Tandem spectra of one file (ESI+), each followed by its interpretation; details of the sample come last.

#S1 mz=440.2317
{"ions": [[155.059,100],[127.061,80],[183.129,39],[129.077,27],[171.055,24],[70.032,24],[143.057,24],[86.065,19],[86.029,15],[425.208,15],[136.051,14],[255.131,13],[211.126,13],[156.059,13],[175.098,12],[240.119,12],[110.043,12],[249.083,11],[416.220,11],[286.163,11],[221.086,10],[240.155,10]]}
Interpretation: No formula scored well. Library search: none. RT 1.2 min.

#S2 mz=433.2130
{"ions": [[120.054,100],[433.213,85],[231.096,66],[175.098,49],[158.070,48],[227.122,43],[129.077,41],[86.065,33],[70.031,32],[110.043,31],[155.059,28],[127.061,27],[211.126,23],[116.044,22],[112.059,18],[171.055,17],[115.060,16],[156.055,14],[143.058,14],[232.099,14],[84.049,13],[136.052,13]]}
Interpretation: Low-mass fragments fit 156.055 C9H6N3+. No formula scored well. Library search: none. RT 1.9 min.

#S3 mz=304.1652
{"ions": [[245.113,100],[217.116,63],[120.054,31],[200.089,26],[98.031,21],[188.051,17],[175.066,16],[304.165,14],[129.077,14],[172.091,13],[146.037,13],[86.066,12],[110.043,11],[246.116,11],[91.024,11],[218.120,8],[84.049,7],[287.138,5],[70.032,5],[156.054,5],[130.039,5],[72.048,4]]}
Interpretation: Reads as magnesium adduct ion (MgC14H29O3Cl+). RT 0.8 min.

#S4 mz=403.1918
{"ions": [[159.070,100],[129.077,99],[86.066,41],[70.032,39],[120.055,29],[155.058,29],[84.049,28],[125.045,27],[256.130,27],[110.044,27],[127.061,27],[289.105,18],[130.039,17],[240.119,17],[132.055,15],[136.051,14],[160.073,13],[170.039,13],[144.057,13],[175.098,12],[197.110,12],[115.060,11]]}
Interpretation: Low-mass fragments fit 132.055 C7H6N3+, 130.039 C7H4N3+. No formula scored well. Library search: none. RT 1.7 min.

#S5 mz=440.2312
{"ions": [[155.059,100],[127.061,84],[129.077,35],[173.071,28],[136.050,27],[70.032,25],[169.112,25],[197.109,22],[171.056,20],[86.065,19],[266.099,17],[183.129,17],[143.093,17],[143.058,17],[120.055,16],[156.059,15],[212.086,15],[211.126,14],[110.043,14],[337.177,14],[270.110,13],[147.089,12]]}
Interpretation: No formula scored well. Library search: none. RT 1.8 min.

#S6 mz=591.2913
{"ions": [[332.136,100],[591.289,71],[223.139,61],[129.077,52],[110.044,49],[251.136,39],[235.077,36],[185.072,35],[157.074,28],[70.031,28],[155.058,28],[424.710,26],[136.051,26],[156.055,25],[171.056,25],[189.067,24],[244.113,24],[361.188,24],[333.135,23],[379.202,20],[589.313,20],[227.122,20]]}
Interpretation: Low-mass fragments fit 156.055 C9H6N3+. No formula scored well. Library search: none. RT 1.8 min.

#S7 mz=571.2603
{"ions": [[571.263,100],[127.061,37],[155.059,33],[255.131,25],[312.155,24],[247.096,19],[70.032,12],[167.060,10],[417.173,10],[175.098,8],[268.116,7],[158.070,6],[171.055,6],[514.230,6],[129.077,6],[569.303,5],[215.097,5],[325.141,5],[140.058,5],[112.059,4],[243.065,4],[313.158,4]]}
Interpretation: Tentative formulas, best first: C29H39N4O6S+ (score 0.11, explains 80%). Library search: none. RT 1.1 min.

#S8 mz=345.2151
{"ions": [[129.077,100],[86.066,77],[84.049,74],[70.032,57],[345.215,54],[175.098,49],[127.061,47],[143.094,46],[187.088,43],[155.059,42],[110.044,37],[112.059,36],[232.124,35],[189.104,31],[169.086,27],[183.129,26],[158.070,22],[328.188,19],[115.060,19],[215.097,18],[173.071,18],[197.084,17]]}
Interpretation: Mass differences fit NH3 to 328.188. Low-mass fragments fit 169.086 C9H13O3+. No formula scored well. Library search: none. RT 0.4 min.

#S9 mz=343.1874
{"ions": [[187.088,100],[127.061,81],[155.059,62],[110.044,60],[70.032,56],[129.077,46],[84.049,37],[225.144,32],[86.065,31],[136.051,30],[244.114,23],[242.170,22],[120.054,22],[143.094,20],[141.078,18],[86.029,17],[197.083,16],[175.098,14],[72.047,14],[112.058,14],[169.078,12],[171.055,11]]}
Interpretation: No formula scored well. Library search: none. RT 0.5 min.

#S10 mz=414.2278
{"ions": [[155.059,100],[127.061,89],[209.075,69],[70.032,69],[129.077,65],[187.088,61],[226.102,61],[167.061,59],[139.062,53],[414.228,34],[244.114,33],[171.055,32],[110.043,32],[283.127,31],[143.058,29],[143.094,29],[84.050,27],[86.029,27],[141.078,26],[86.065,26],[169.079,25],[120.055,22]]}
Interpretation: No formula scored well. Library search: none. RT 0.6 min.

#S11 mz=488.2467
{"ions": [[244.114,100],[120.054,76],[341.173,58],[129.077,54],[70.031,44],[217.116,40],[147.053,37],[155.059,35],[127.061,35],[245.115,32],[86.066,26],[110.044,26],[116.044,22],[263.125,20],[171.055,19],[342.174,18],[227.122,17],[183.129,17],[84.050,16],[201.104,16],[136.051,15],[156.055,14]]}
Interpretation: Low-mass fragments fit 156.055 C9H6N3+. No formula scored well. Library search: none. RT 2.2 min.

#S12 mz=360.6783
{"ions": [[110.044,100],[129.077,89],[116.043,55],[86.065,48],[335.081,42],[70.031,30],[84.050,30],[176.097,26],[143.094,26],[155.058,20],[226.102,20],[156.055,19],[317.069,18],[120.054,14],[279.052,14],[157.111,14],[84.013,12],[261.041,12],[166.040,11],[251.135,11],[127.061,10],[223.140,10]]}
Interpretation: Low-mass fragments fit 156.055 C9H6N3+. No formula scored well. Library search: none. RT 1.4 min.

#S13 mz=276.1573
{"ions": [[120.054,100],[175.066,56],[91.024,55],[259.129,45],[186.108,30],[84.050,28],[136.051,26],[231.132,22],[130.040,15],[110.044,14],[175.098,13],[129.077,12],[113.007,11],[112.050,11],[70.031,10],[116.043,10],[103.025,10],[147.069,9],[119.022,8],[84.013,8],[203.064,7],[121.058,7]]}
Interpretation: Mass differences fit NH3 to 259.129. Low-mass fragments fit 112.050 C4H6N3O+. No formula scored well. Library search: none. RT 0.6 min.

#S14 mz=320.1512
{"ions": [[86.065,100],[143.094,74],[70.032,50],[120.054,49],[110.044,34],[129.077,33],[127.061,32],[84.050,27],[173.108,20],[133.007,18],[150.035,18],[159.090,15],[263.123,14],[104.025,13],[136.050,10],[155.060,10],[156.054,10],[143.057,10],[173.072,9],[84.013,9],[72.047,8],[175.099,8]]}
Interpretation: Low-mass fragments fit 173.108 C11H13N2+. No formula scored well. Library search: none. RT 2.2 min.

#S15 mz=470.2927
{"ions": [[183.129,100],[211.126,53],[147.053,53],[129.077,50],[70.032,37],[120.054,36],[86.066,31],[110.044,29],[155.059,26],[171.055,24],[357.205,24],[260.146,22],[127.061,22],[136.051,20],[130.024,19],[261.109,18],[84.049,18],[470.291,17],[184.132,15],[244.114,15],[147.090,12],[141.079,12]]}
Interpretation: No formula scored well. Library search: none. RT 2.4 min.

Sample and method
Organism or sample type: Paenibacillus
Instrument: impact HD
Treatment: coffee extract
Material: bacterial culture extract
Medium: Nutrient Broth
Time: 48 h
Dataset: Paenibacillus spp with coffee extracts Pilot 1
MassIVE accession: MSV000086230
